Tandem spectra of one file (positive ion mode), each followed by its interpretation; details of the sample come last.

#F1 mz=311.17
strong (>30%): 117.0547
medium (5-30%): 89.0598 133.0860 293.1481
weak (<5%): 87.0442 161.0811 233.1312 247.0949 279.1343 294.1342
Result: By mass alone: 133.0860 C6H13O3+, 117.0547 C5H9O3+, 89.0598 C4H9O2+. Possible markers: 89.0598 (polyethylene glycol unit). Retention 3.7 min.

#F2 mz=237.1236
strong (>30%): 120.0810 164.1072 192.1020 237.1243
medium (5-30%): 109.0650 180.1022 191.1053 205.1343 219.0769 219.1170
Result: By mass alone: 164.1072 C10H14NO+, 120.0810 C8H10N+, 109.0650 C7H9O+. Possible markers: 120.0810 (phenylalanine immonium). Retention 3.8 min.

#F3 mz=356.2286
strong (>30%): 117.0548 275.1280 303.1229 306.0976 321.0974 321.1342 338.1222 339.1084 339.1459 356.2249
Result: By mass alone: 117.0548 C5H9O3+. Retention 3.8 min.

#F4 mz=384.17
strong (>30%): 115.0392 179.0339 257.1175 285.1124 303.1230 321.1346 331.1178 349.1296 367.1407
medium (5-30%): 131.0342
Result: By mass alone: 131.0342 C5H7O4+, 115.0392 C5H7O3+. Retention 3.8 min.

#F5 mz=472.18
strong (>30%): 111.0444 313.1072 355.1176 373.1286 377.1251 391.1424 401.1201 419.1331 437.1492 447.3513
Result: By mass alone: 111.0444 C6H7O2+. Retention 3.8 min.

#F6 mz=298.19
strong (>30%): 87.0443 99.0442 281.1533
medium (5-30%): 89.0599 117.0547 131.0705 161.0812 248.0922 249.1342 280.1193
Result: By mass alone: 89.0599 C4H9O2+, 87.0443 C4H7O2+. Possible markers: 89.0599 (polyethylene glycol unit). Retention 3.8 min.

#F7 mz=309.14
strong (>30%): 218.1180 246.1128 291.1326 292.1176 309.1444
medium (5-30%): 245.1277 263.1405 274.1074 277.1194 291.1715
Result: Probably not a sample metabolite as such: calcium adduct ion, CaC10H27N3O3S+. Retention 3.8 min.

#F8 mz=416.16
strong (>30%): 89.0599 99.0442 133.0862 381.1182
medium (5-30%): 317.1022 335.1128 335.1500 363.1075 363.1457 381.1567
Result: By mass alone: 133.0862 C6H13O3+, 99.0442 C5H7O2+, 89.0599 C4H9O2+. Possible markers: 133.0862 (polyethylene glycol unit), 89.0599 (polyethylene glycol unit). Retention 3.8 min.

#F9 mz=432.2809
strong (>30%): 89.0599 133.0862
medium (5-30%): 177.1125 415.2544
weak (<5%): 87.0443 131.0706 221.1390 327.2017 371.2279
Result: By mass alone: 133.0862 C6H13O3+, 89.0599 C4H9O2+. Possible markers: 133.0862 (polyethylene glycol unit), 89.0599 (polyethylene glycol unit). Retention 3.8 min.

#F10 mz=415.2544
strong (>30%): 89.0599 133.0861
medium (5-30%): 87.0443 177.1126 334.1353 380.1406 398.1530
weak (<5%): 315.1240 362.1332 379.1399
Result: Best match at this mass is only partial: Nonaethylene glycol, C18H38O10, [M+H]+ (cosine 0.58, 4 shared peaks). By mass alone: 133.0861 C6H13O3+, 89.0599 C4H9O2+, 87.0443 C4H7O2+. Possible markers: 133.0861 (polyethylene glycol unit), 89.0599 (polyethylene glycol unit). Retention 3.9 min.

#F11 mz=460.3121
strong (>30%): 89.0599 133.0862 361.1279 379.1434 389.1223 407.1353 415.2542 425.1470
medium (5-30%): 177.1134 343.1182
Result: By mass alone: 133.0862 C6H13O3+, 89.0599 C4H9O2+. Possible markers: 133.0862 (polyethylene glycol unit), 89.0599 (polyethylene glycol unit). Retention 3.9 min.

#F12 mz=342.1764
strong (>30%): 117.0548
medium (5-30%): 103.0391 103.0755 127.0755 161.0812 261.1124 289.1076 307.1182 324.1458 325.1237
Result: By mass alone: 161.0812 C7H13O4+, 127.0755 C7H11O2+, 117.0548 C5H9O3+, 103.0755 C5H11O2+, 103.0391 C4H7O3+. Retention 3.9 min.

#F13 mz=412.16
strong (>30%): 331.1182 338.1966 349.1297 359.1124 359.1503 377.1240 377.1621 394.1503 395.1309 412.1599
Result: Not annotated. Retention 3.9 min.

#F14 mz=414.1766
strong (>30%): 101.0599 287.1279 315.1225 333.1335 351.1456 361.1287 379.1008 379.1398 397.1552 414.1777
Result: By mass alone: 101.0599 C5H9O2+. Retention 3.9 min.

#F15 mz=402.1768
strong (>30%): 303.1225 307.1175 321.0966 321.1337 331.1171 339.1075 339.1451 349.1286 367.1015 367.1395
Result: No annotation. Retention 3.9 min.

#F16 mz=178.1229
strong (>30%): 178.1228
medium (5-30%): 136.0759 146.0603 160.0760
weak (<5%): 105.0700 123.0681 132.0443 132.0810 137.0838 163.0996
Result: By mass alone: 136.0759 C8H10NO+, 132.0810 C9H10N+, 105.0700 C8H9+. Possible markers: 136.0759 (tyrosine immonium). Retention 3.9 min.

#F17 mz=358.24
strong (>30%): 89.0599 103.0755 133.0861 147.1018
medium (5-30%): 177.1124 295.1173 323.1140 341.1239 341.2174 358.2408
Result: By mass alone: 147.1018 C7H15O3+, 133.0861 C6H13O3+, 103.0755 C5H11O2+, 89.0599 C4H9O2+. Possible markers: 133.0861 (polyethylene glycol unit), 89.0599 (polyethylene glycol unit). Retention 4.0 min.

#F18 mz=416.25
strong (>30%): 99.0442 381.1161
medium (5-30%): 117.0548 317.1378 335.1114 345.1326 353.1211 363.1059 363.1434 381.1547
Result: By mass alone: 117.0548 C5H9O3+, 99.0442 C5H7O2+. Retention 4.0 min.

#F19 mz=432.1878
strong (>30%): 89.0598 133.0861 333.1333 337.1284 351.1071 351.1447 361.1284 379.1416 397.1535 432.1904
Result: By mass alone: 133.0861 C6H13O3+, 89.0598 C4H9O2+. Possible markers: 133.0861 (polyethylene glycol unit), 89.0598 (polyethylene glycol unit). Retention 4.0 min.

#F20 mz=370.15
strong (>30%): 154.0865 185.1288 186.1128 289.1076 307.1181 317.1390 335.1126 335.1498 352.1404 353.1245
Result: By mass alone: 154.0865 C8H12NO2+. Retention 4.0 min.

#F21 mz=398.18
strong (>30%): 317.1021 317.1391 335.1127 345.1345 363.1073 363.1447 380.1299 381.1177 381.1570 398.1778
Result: No confident match or formula. Retention 4.0 min.

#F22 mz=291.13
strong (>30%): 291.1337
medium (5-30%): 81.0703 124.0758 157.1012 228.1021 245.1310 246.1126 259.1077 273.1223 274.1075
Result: By mass alone: 124.0758 C7H10NO+, 81.0703 C6H9+. Retention 4.0 min.

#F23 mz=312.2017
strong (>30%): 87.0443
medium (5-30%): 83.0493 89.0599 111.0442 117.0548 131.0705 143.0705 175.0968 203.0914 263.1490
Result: By mass alone: 111.0442 C6H7O2+, 89.0599 C4H9O2+, 87.0443 C4H7O2+, 83.0493 C5H7O+. Retention 4.0 min.

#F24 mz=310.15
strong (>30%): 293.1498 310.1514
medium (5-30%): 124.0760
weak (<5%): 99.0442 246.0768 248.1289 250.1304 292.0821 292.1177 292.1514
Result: By mass alone: 99.0442 C5H7O2+. Retention 4.0 min.

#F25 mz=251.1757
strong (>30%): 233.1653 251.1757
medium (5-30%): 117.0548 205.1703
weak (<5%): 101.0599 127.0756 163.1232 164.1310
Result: Not annotated. Retention 4.0 min.

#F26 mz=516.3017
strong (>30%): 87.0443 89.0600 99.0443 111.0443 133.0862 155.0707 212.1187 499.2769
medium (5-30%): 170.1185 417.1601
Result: By mass alone: 155.0707 C8H11O3+, 133.0862 C6H13O3+, 111.0443 C6H7O2+, 99.0443 C5H7O2+, 89.0600 C4H9O2+, 87.0443 C4H7O2+. Possible markers: 133.0862 (polyethylene glycol unit), 89.0600 (polyethylene glycol unit). Retention 4.0 min.

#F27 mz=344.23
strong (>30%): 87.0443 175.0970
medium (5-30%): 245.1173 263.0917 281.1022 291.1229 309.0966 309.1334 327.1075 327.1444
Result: By mass alone: 87.0443 C4H7O2+. Retention 4.0 min.

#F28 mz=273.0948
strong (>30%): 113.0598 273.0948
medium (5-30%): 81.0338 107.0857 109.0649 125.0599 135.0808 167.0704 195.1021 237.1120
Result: By mass alone: 135.0808 C9H11O+, 113.0598 C6H9O2+, 109.0649 C7H9O+, 107.0857 C8H11+, 81.0338 C5H5O+. Retention 4.0 min.

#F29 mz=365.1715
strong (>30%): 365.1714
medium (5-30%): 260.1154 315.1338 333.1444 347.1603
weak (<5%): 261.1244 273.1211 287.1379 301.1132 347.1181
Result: No confident match or formula. Retention 4.1 min.

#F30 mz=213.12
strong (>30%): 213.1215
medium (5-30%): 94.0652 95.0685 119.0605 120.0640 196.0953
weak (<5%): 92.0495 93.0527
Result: Unknown. Retention 4.1 min.

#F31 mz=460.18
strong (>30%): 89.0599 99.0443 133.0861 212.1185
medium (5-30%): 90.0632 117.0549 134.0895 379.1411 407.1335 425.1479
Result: By mass alone: 133.0861 C6H13O3+, 117.0549 C5H9O3+, 99.0443 C5H7O2+, 89.0599 C4H9O2+. Possible markers: 133.0861 (polyethylene glycol unit), 89.0599 (polyethylene glycol unit). Retention 4.1 min.

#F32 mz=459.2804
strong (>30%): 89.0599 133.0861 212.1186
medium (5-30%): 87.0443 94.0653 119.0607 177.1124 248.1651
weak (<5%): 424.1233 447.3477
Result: By mass alone: 133.0861 C6H13O3+, 119.0607 C7H7N2+, 94.0653 C6H8N+, 89.0599 C4H9O2+, 87.0443 C4H7O2+. Possible markers: 133.0861 (polyethylene glycol unit), 89.0599 (polyethylene glycol unit). Retention 4.1 min.

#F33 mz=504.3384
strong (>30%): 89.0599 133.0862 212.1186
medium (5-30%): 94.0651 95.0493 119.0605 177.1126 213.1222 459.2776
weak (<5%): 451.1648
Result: By mass alone: 133.0862 C6H13O3+, 119.0605 C7H7N2+, 95.0493 C6H7O+, 94.0651 C6H8N+, 89.0599 C4H9O2+. Possible markers: 133.0862 (polyethylene glycol unit), 89.0599 (polyethylene glycol unit). Retention 4.1 min.

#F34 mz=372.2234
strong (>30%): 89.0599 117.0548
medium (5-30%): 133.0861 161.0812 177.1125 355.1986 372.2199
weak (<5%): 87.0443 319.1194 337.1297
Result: By mass alone: 161.0812 C7H13O4+, 133.0861 C6H13O3+, 117.0548 C5H9O3+, 89.0599 C4H9O2+. Possible markers: 133.0861 (polyethylene glycol unit), 89.0599 (polyethylene glycol unit). Retention 4.1 min.

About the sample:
Source given for the study: environmental samples
Acquired on: Q Exactive
Material: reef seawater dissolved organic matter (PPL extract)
Extract: solid-phase extraction (PPL)
Setting: coral reef, Moorea
Title: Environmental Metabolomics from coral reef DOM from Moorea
